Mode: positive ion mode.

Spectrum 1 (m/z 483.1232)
216.0753	2
228.0411	2
229.0469	10	C11H10NaO4+
231.0263	25	C10H8NaO5+
231.0627	2	C11H12NaO4+
233.0795	2	C11H14NaO4+
244.0360	2
245.0433	5	C11H10NaO5+
246.0507	3	C11H11NaO5+•
247.0575	2	C11H12NaO5+
260.0651	9
261.0727	9
377.1376	4	C21H22NaO5+ loss of C2H2O5
395.1458	9
407.1087	7
419.0747	4
421.1253	2	C22H22NaO7+ loss of CH2O3
433.0891	3
439.1367	16	C22H24NaO8+ loss of CO2
451.0995	32	C22H20NaO9+ loss of CH4O
465.1169	4	C23H22NaO9+ loss of H2O
483.1287	100	C23H24NaO10+ (precursor)
Result: Best ion formula, uncertain: C23H24NaO10+. Elutes at 271 s.

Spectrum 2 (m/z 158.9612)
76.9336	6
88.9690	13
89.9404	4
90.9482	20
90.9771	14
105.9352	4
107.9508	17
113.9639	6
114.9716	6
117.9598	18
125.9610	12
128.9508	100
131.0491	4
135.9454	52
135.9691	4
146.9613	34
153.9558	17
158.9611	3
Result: Reads as inorganic or metal-containing ion. Elutes at 277 s.

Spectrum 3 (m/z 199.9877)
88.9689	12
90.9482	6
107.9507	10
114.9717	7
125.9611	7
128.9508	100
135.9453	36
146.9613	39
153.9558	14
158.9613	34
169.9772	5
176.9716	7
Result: Reads as inorganic or metal-containing ion. Elutes at 275 s.

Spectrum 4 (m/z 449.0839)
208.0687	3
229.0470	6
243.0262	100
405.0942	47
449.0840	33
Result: Tentative formulas, best first: C22H18NaO9+, score 0.60. Top candidate: [M+Na]+ of C22H18O9. Under C22H18NaO9+: fragments: 405.0942 C21H18NaO7+, 243.0262 C11H8NaO5+, 229.0470 C11H10NaO4+. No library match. Elutes at 273 s.

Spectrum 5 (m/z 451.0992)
124.0133	7
188.0444	8
201.0521	6	C10H10NaO3+
202.0599	100	C10H11NaO3+•
213.0158	4	C10H6NaO4+
214.0235	13	C10H7NaO4+•
217.0469	6	C10H10NaO4+
228.0390	14	C11H9NaO4+•
245.0421	12	C11H10NaO5+
246.0497	78	C11H11NaO5+•
375.0837	9	C20H16NaO6+ loss of C2H4O3
407.1098	43	C21H20NaO7+ loss of CO2
419.0734	19	C21H16NaO8+ loss of CH4O
451.0995	52	C22H20NaO9+ (precursor)
Result: Ion C22H20NaO9+, likely [M+Na]+ of C22H20O9; structure open. Elutes at 276 s.

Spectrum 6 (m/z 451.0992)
95.0861	1	C7H11+
119.0858	1	C9H11+
145.1011	1	C11H13+
173.1330	1
185.1326	1	C14H17+
187.1484	2
199.1476	1
201.1640	1
228.0387	4
229.0474	2	C11H10NaO4+
231.0266	8	C10H8NaO5+
242.0550	1
243.0261	13	C11H8NaO5+
244.0299	13
245.0306	14	C9H9O8+
246.0499	2	C11H11NaO5+•
401.0621	1
405.3159	1
407.1071	7
433.0879	5
433.3083	1
451.0992	100	C22H20NaO9+ (precursor)
Result: Best ion formula, uncertain: C22H20NaO9+. Possibly formed in the source. Elutes at 264 s.

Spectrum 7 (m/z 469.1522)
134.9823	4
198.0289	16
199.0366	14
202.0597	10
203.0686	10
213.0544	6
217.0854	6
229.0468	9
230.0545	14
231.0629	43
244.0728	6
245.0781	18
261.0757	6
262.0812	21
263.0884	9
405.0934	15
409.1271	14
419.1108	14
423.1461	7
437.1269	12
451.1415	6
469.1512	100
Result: Losses from the precursor: CH4O to 437.1269. Formula: undetermined. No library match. Elutes at 274 s.

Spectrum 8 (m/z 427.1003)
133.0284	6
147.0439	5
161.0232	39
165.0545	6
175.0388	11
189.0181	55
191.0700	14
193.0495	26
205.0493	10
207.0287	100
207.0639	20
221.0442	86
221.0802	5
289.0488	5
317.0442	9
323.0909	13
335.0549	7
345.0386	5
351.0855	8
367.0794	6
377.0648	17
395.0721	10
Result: Tentative formulas, best first: C20H20NaO9+, score 0.10. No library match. Elutes at 265 s.

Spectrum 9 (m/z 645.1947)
199.0366	5	C10H8NaO3+
229.0474	5	C11H10NaO4+
231.0625	16	C11H12NaO4+
361.1030	3
391.1136	7
419.1106	19	C22H20NaO7+
437.1206	100	C22H22NaO8+
Result: Ion C33H34NaO12+, likely [M+Na]+ of C33H34O12; structure open. Elutes at 287 s.

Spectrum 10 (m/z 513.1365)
216.0754	6
217.0478	6	C10H10NaO4+
229.0470	31	C11H10NaO4+
231.0627	19	C11H12NaO4+
243.0258	6
244.0340	50	C11H9NaO5+•
245.0419	9	C11H10NaO5+
247.0577	6	C11H12NaO5+
260.0653	28	C12H13NaO5+•
261.0732	72	C12H14NaO5+
275.0523	23	C12H12NaO6+
276.0602	70	C12H13NaO6+•
277.0679	5	C12H14NaO6+
419.1091	7
425.1573	6	C22H26NaO7+ loss of C2O4
437.1204	29	C22H22NaO8+ loss of C2H4O3
449.0840	51
451.1360	11	C23H24NaO8+ loss of CH2O3
469.1478	23	C23H26NaO9+ loss of CO2
481.1104	96	C23H22NaO10+ loss of CH4O
495.1265	10	C24H24NaO10+ loss of H2O
513.1368	100	C24H26NaO11+ (precursor)
Result: Ion C24H26NaO11+, likely [M+Na]+ of C24H26O11; structure open. Elutes at 274 s.

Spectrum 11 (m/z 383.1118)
159.0444	11	C10H7O2+
191.0702	31	C11H11O3+ loss of C10H8O4
207.0797	7
235.0752	14	C16H11O2+ loss of C5H8O5
247.0752	7	C17H11O2+ loss of C4H8O5
252.0779	8	C16H12O3+•
263.0691	25
277.0857	22	C18H13O3+ loss of C3H6O4
281.0814	7	C17H13O4+ loss of C4H6O3
291.0649	27	C18H11O4+ loss of C3H8O3
293.0794	7
295.0965	13	C18H15O4+ loss of C3H4O3
305.0803	49
307.0959	10
319.0605	19	C19H11O5+ loss of C2H8O2
321.0758	11	C19H13O5+ loss of C2H6O2
323.0915	44	C19H15O5+ loss of C2H4O2
351.0867	30	C20H15O6+ loss of CH4O
355.1170	7
365.1024	7	C21H17O6+ loss of H2O
369.0954	20
383.1119	100	C21H19O7+ (precursor)
Result: Composition C21H19O7+; not identified further. Elutes at 273 s.

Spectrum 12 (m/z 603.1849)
159.0445	3	C10H7O2+
189.0545	19	C11H9O3+
191.0704	10	C11H11O3+
192.0402	5
205.0493	2
207.0656	2	C11H11O4+
262.9211	2
335.0863	2
391.0822	3	C22H15O7+
402.1072	1
406.1020	47	C21H19NaO7+•
408.1174	1
419.1103	2
443.3826	2
479.1113	2
496.6745	1
539.1363	2
567.4356	2
603.1835	100	C31H32NaO11+ (precursor)
Result: Ion C31H32NaO11+, likely [M+Na]+ of C31H32O11; structure open. This scan alone may not settle the call. Elutes at 269 s.
Ranked candidates for C31H32O11 [M+Na]+: COc1cc(C(=O)C(CO)Oc2c(OC)cc(C3Oc4c(OC)cc(C=CC=O)cc4C3CO)cc2OC)ccc1O (in silico) 0.12 | other 0.88

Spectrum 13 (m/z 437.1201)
197.0214	4	C10H6NaO3+
198.0290	3
199.0365	24	C10H8NaO3+
203.0676	8	C10H12NaO3+
207.0653	3
213.0524	5	C11H10NaO3+
214.0603	3
229.0470	22	C11H10NaO4+
230.0543	7
231.0627	77	C11H12NaO4+
361.1037	10
373.0688	4
387.0842	7
390.1072	3
391.1153	4	C21H20NaO6+ loss of CH2O2
393.1322	3
405.0950	16	C21H18NaO7+ loss of CH4O
409.1270	5	C21H22NaO7+ loss of CO
419.1099	58	C22H20NaO7+ loss of H2O
437.1216	100	C22H22NaO8+ (precursor)
Result: Ion C22H22NaO8+, likely [M+Na]+ of C22H22O8; structure open. Elutes at 266 s.

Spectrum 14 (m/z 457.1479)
177.0545	3
199.0365	33	C10H8NaO3+
203.0679	8	C10H12NaO3+
213.0526	5	C11H10NaO3+
231.0626	100	C11H12NaO4+
235.0938	6	C11H16NaO4+
249.0731	69	C11H14NaO5+
457.1488	13	C22H26NaO9+ (precursor)
Result: Ion C22H26NaO9+, likely [M+Na]+ of C22H26O9; structure open. Elutes at 274 s.

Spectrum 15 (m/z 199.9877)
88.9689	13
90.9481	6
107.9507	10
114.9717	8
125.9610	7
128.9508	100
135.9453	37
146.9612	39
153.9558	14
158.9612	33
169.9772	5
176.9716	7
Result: Reads as inorganic or metal-containing ion. Elutes at 270 s.

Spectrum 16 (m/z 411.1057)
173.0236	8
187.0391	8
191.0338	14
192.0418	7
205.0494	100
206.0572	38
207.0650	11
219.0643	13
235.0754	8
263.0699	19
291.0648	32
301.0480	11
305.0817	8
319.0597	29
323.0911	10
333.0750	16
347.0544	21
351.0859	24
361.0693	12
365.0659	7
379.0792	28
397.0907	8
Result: Losses from the precursor: C2H4O2 to 351.0859. Tentative formulas, best first: C16H20N4O7P+, score 0.14. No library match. Elutes at 272 s.

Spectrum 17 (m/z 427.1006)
133.0285	17	C8H5O2+
161.0232	86	C9H5O3+
165.0545	8	C9H9O3+
175.0388	12	C10H7O3+
189.0177	6
191.0701	8	C11H11O3+
193.0495	100	C10H9O4+
205.0493	9	C11H9O4+
207.0288	15	C10H7O5+
207.0649	37	C11H11O4+
221.0442	23	C11H9O5+
263.0700	10	C17H11O3+ loss of C5H8O6
289.0486	8
291.0648	13	C18H11O4+ loss of C4H8O5
317.0442	9
319.0598	13	C19H11O5+ loss of C3H8O4
351.0858	16
367.0807	36
369.0965	17	C20H17O7+ loss of C2H2O2
377.0644	11
395.0737	23
413.0865	9	C21H17O9+ loss of CH2
Result: Best ion formula, uncertain: C22H19O9+. Possibly formed in the source. Elutes at 274 s.

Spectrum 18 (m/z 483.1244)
131.0494	17	C9H7O+
133.0645	4	C9H9O+
161.0599	7	C10H9O2+
163.0757	8	C10H11O2+
201.0536	3	C10H10NaO3+
229.0480	8	C11H10NaO4+
231.0269	4	C10H8NaO5+
245.0431	4	C11H10NaO5+
260.0666	6	C12H13NaO5+•
261.0741	5	C12H14NaO5+
276.0602	3	C12H13NaO6+•
377.1370	8	C21H22NaO5+ loss of C2H2O5
389.1035	7	C23H17O6+ loss of H7NaO4
395.1457	11
407.1111	4	C21H20NaO7+ loss of C2H4O3
421.1281	4	C22H22NaO7+ loss of CH2O3
423.1047	4	C21H20NaO8+ loss of C2H4O2
433.0913	6
439.1372	16	C22H24NaO8+ loss of CO2
451.0993	24
465.1188	5
483.1282	100	C23H24NaO10+ (precursor)
Result: Best ion formula, uncertain: C23H24NaO10+. Elutes at 280 s.

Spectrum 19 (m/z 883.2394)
198.0290	5
202.0600	25	C10H11NaO3+•
203.0643	9
215.0307	6
229.0468	20	C11H10NaO4+
231.0630	13	C11H12NaO4+
246.0498	9
247.0569	11
249.0734	5	C11H14NaO5+
251.0282	9
377.0979	17
405.0922	5
409.1249	54
410.1273	11
411.1294	6
421.0894	14	C21H18NaO8+
437.1207	14	C22H22NaO8+
451.0986	17
452.1053	8
453.1145	100	C31H17O4+
454.1189	19
455.1263	25
Result: Best ion formula, uncertain: C44H44NaO18+. Elutes at 276 s.

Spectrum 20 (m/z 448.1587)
147.0439	8	C9H7O2+
165.0545	4	C9H9O3+
175.0388	26	C10H7O3+
193.0495	26	C10H9O4+
207.0650	100	C11H11O4+
363.0858	4
Result: Ion C22H26NO9+, likely [M+NH4]+ of C22H22O9; structure open. Elutes at 271 s.
Ranked candidates for C22H22O9 [M+NH4]+: COc1cc(C=CC(=O)Oc2c(OC)cc(C=CC(=O)O)cc2OC)cc(OC)c1O 0.21 | other 0.79

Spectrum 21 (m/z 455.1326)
197.0208	18	C10H6NaO3+
198.0287	19	C10H7NaO3+•
199.0365	15	C10H8NaO3+
202.0599	10
203.0687	3
229.0470	100	C11H10NaO4+
230.0552	6
231.0268	21	C10H8NaO5+
231.0623	28	C11H12NaO4+
247.0572	7
345.0753	4
373.0680	24
377.0992	12	C20H18NaO6+ loss of C2H6O3
381.1311	3
395.1122	5	C20H20NaO7+ loss of C2H4O2
405.0940	47
409.1263	16	C21H22NaO7+ loss of CH2O2
419.1115	4
423.1052	30	C21H20NaO8+ loss of CH4O
437.1206	73	C22H22NaO8+ loss of H2O
455.1324	96	C22H24NaO9+ (precursor)
Result: Best ion formula, uncertain: C22H24NaO9+. Elutes at 268 s.

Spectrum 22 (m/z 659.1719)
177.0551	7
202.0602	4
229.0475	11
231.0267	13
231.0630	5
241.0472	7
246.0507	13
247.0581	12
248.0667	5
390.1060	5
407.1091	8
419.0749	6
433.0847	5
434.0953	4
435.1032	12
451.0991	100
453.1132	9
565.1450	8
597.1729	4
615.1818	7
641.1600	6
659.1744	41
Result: Best ion formula, uncertain: C33H32NaO13+. This scan alone may not settle the call. Elutes at 270 s.

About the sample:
Source: Stachytarpheta cayennensis
Acquired on: Q Exactive
Sample: material: plant; extract: methanol-water (4:1); latitude and longitude as deposited: 21.63 N, 158.04 W; method: C18 reverse phase, positive mode, Q Exactive
Dataset: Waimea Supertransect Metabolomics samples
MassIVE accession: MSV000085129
